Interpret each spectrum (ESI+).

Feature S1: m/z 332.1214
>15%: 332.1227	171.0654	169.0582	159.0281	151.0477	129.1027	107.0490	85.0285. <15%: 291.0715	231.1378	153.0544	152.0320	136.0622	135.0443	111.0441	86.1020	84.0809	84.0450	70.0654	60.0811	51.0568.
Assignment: Tentatively Ser-Phe-Gly, NC(CO)C(=O)NC(Cc1ccccc1)C(=O)NCC(=O)O or a related isomer (C14H19N3O5, [M+Na]+). This ion alone may not settle the call. Elutes at 0.5 min.
Peak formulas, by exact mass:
60.0811 C3H10N+
70.0654 C4H8N+
84.0450 C4H6NO+
84.0809 C5H10N+
85.0285 C4H5O2+
107.0490 C7H7O+
111.0441 C6H7O2+
129.1027 C6H13N2O+
135.0443 C8H7O2+
151.0477 C5H8N2NaO2+
152.0320 C5H7NNaO3+
159.0281 C6H7O5+
169.0582 C5H10N2NaO3+
171.0654 C8H11O4+
332.1227 C14H19N3NaO5+ precursor

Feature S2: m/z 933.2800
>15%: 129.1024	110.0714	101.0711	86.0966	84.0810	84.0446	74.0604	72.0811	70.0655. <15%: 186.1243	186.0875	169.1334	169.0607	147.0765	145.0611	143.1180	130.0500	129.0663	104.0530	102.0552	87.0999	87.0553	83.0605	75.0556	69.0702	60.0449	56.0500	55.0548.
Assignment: Fragments with one fitting formula: 169.1334 C9H17N2O+, 169.0607 C7H9N2O3+, 145.0611 C5H9N2O3+, 143.1180 C7H15N2O+, 130.0500 C5H8NO3+, 129.1024 C6H13N2O+, 129.0663 C5H9N2O2+, 110.0714 C5H8N3+, 101.0711 C4H9N2O+, 87.0553 C3H7N2O+, 86.0966 C5H12N+, 84.0810 C5H10N+, 84.0446 C4H6NO+, 83.0605 C4H7N2+, 75.0556 C2H7N2O+, 74.0604 C3H8NO+, 72.0811 C4H10N+, 70.0655 C4H8N+, 69.0702 C5H9+, 60.0449 C2H6NO+, 56.0500 C3H6N+, 55.0548 C4H7+. Elutes at 3.6 min.

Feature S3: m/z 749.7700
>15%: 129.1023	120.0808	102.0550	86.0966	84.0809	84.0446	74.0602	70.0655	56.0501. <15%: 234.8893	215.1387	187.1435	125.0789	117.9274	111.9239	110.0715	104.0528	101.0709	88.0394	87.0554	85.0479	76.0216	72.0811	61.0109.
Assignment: Fragments with one fitting formula: 129.1023 C6H13N2O+, 120.0808 C8H10N+, 110.0715 C5H8N3+, 102.0550 C4H8NO2+, 101.0709 C4H9N2O+, 87.0554 C3H7N2O+, 86.0966 C5H12N+, 84.0809 C5H10N+, 84.0446 C4H6NO+, 74.0602 C3H8NO+, 72.0811 C4H10N+, 70.0655 C4H8N+, 56.0501 C3H6N+. Elutes at 4.1 min.

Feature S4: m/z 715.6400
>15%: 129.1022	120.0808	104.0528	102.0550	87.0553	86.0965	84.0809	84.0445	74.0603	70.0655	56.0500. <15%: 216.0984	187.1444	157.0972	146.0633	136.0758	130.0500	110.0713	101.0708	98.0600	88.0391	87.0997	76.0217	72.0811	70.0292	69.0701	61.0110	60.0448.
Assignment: Fragments with one fitting formula: 157.0972 C7H13N2O2+, 136.0758 C8H10NO+, 129.1022 C6H13N2O+, 120.0808 C8H10N+, 110.0713 C5H8N3+, 102.0550 C4H8NO2+, 101.0708 C4H9N2O+, 98.0600 C5H8NO+, 88.0391 C3H6NO2+, 87.0553 C3H7N2O+, 86.0965 C5H12N+, 84.0809 C5H10N+, 84.0445 C4H6NO+, 74.0603 C3H8NO+, 72.0811 C4H10N+, 70.0655 C4H8N+, 69.0701 C5H9+, 60.0448 C2H6NO+, 56.0500 C3H6N+. Elutes at 4.3 min.

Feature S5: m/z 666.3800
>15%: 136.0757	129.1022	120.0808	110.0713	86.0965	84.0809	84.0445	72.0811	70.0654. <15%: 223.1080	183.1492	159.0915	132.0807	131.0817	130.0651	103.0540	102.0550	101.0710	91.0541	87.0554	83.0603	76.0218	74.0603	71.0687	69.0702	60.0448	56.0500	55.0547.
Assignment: Fragments with one fitting formula: 159.0915 C10H11N2+, 136.0757 C8H10NO+, 130.0651 C9H8N+, 129.1022 C6H13N2O+, 120.0808 C8H10N+, 110.0713 C5H8N3+, 102.0550 C4H8NO2+, 87.0554 C3H7N2O+, 86.0965 C5H12N+, 84.0809 C5H10N+, 84.0445 C4H6NO+, 74.0603 C3H8NO+, 72.0811 C4H10N+, 70.0654 C4H8N+, 60.0448 C2H6NO+, 56.0500 C3H6N+, 55.0547 C4H7+. Tentative formulas, best first: C30H56N3O13+, score 0.09. Elutes at 4.5 min.

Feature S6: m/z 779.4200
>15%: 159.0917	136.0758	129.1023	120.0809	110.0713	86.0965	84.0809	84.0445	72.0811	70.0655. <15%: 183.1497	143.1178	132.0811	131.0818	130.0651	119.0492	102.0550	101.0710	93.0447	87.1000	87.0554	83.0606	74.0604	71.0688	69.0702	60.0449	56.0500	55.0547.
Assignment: Fragments with one fitting formula: 159.0917 C10H11N2+, 136.0758 C8H10NO+, 132.0811 C9H10N+, 131.0818 C5H11N2O2+, 130.0651 C9H8N+, 129.1023 C6H13N2O+, 120.0809 C8H10N+, 110.0713 C5H8N3+, 102.0550 C4H8NO2+, 101.0710 C4H9N2O+, 87.0554 C3H7N2O+, 86.0965 C5H12N+, 84.0809 C5H10N+, 84.0445 C4H6NO+, 74.0604 C3H8NO+, 72.0811 C4H10N+, 70.0655 C4H8N+, 60.0449 C2H6NO+, 56.0500 C3H6N+, 55.0547 C4H7+. Elutes at 4.5 min.

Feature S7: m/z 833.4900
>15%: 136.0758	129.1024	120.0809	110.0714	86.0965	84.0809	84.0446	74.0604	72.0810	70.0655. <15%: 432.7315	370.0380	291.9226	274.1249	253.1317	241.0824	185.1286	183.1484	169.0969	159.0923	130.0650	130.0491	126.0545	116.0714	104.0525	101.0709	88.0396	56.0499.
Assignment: Fragments with one fitting formula: 169.0969 C8H13N2O2+, 136.0758 C8H10NO+, 129.1024 C6H13N2O+, 120.0809 C8H10N+, 110.0714 C5H8N3+, 101.0709 C4H9N2O+, 88.0396 C3H6NO2+, 86.0965 C5H12N+, 84.0809 C5H10N+, 84.0446 C4H6NO+, 74.0604 C3H8NO+, 72.0810 C4H10N+, 70.0655 C4H8N+, 56.0499 C3H6N+. Elutes at 4.6 min.

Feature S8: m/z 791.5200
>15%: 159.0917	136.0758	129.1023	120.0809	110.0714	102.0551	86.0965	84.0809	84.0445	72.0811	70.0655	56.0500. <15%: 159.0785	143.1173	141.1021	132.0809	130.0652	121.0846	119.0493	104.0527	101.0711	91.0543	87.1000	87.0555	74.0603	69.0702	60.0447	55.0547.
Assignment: Fragments with one fitting formula: 159.0917 C10H11N2+, 136.0758 C8H10NO+, 132.0809 C9H10N+, 130.0652 C9H8N+, 129.1023 C6H13N2O+, 120.0809 C8H10N+, 110.0714 C5H8N3+, 102.0551 C4H8NO2+, 101.0711 C4H9N2O+, 91.0543 C7H7+, 87.0555 C3H7N2O+, 86.0965 C5H12N+, 84.0809 C5H10N+, 84.0445 C4H6NO+, 74.0603 C3H8NO+, 72.0811 C4H10N+, 70.0655 C4H8N+, 69.0702 C5H9+, 60.0447 C2H6NO+, 56.0500 C3H6N+, 55.0547 C4H7+. Elutes at 4.7 min.

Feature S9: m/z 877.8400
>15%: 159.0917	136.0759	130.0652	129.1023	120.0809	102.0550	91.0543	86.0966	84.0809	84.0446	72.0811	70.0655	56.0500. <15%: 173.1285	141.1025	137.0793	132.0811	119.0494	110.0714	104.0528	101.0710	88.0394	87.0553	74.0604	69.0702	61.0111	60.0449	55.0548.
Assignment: Fragments with one fitting formula: 173.1285 C8H17N2O2+, 159.0917 C10H11N2+, 141.1025 C7H13N2O+, 136.0759 C8H10NO+, 132.0811 C9H10N+, 130.0652 C9H8N+, 129.1023 C6H13N2O+, 120.0809 C8H10N+, 110.0714 C5H8N3+, 102.0550 C4H8NO2+, 101.0710 C4H9N2O+, 91.0543 C7H7+, 88.0394 C3H6NO2+, 87.0553 C3H7N2O+, 86.0966 C5H12N+, 84.0809 C5H10N+, 84.0446 C4H6NO+, 74.0604 C3H8NO+, 72.0811 C4H10N+, 70.0655 C4H8N+, 69.0702 C5H9+, 60.0449 C2H6NO+, 56.0500 C3H6N+, 55.0548 C4H7+. Elutes at 4.7 min.

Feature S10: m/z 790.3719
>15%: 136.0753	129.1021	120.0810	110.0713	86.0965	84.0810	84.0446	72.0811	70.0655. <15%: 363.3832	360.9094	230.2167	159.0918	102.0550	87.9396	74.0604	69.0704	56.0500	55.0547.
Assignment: Fragments with one fitting formula: 159.0918 C10H11N2+, 136.0753 C8H10NO+, 129.1021 C6H13N2O+, 120.0810 C8H10N+, 110.0713 C5H8N3+, 102.0550 C4H8NO2+, 86.0965 C5H12N+, 84.0810 C5H10N+, 84.0446 C4H6NO+, 74.0604 C3H8NO+, 72.0811 C4H10N+, 70.0655 C4H8N+, 69.0704 C5H9+, 56.0500 C3H6N+, 55.0547 C4H7+. Elutes at 4.9 min.

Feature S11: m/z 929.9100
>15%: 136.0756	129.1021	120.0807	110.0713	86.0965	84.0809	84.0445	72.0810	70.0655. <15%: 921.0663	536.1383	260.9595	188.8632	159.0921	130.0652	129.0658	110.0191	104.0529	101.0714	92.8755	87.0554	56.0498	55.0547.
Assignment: Fragments with one fitting formula: 159.0921 C10H11N2+, 136.0756 C8H10NO+, 130.0652 C9H8N+, 129.1021 C6H13N2O+, 129.0658 C5H9N2O2+, 120.0807 C8H10N+, 110.0713 C5H8N3+, 101.0714 C4H9N2O+, 87.0554 C3H7N2O+, 86.0965 C5H12N+, 84.0809 C5H10N+, 84.0445 C4H6NO+, 72.0810 C4H10N+, 70.0655 C4H8N+, 56.0498 C3H6N+, 55.0547 C4H7+. Elutes at 5.0 min.

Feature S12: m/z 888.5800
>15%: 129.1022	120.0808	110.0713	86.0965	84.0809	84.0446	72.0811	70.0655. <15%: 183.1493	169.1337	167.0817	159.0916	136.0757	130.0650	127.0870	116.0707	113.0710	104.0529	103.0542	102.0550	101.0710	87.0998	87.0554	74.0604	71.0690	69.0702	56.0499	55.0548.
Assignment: Fragments with one fitting formula: 159.0916 C10H11N2+, 136.0757 C8H10NO+, 130.0650 C9H8N+, 129.1022 C6H13N2O+, 120.0808 C8H10N+, 116.0707 C5H10NO2+, 110.0713 C5H8N3+, 102.0550 C4H8NO2+, 101.0710 C4H9N2O+, 87.0554 C3H7N2O+, 86.0965 C5H12N+, 84.0809 C5H10N+, 84.0446 C4H6NO+, 74.0604 C3H8NO+, 72.0811 C4H10N+, 70.0655 C4H8N+, 69.0702 C5H9+, 56.0499 C3H6N+, 55.0548 C4H7+. Elutes at 5.0 min.

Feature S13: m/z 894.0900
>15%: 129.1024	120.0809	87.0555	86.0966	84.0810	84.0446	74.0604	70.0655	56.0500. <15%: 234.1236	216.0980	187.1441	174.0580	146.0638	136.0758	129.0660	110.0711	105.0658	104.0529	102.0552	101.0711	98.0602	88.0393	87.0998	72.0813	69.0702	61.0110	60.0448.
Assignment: Fragments with one fitting formula: 136.0758 C8H10NO+, 129.1024 C6H13N2O+, 129.0660 C5H9N2O2+, 120.0809 C8H10N+, 110.0711 C5H8N3+, 105.0658 C3H9N2O2+, 102.0552 C4H8NO2+, 101.0711 C4H9N2O+, 87.0555 C3H7N2O+, 86.0966 C5H12N+, 84.0810 C5H10N+, 84.0446 C4H6NO+, 74.0604 C3H8NO+, 72.0813 C4H10N+, 70.0655 C4H8N+, 69.0702 C5H9+, 60.0448 C2H6NO+, 56.0500 C3H6N+. Elutes at 5.3 min.

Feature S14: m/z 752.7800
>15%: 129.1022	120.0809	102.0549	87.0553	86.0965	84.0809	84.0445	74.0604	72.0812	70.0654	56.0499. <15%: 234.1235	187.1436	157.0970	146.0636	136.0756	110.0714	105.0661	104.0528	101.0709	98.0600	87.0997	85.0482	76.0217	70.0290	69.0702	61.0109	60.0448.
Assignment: Fragments with one fitting formula: 136.0756 C8H10NO+, 129.1022 C6H13N2O+, 120.0809 C8H10N+, 110.0714 C5H8N3+, 102.0549 C4H8NO2+, 101.0709 C4H9N2O+, 87.0553 C3H7N2O+, 86.0965 C5H12N+, 84.0809 C5H10N+, 84.0445 C4H6NO+, 74.0604 C3H8NO+, 72.0812 C4H10N+, 70.0654 C4H8N+, 56.0499 C3H6N+. Elutes at 5.6 min.

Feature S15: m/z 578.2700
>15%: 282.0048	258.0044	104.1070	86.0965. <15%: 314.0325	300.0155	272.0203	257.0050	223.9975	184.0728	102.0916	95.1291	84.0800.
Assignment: Fragments with one fitting formula: 104.1070 C5H14NO+, 102.0916 C5H12NO+, 86.0965 C5H12N+. Elutes at 6.4 min.

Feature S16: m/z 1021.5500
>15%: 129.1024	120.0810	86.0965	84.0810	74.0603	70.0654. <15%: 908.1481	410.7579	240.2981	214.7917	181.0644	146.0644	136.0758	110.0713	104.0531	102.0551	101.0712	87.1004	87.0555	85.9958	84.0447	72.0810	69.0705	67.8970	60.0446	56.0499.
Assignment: Fragments with one fitting formula: 136.0758 C8H10NO+, 129.1024 C6H13N2O+, 120.0810 C8H10N+, 110.0713 C5H8N3+, 102.0551 C4H8NO2+, 101.0712 C4H9N2O+, 87.0555 C3H7N2O+, 86.0965 C5H12N+, 84.0810 C5H10N+, 84.0447 C4H6NO+, 74.0603 C3H8NO+, 72.0810 C4H10N+, 70.0654 C4H8N+, 69.0705 C5H9+, 56.0499 C3H6N+. Elutes at 12.1 min.

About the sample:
Species: Mus musculus
MS platform: Q Exactive
Extract: methanol-water (1:1)
Method: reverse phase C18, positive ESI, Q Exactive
Material: pancreas
Dataset: ABX 3D Mouse Plates 1-16
Accession: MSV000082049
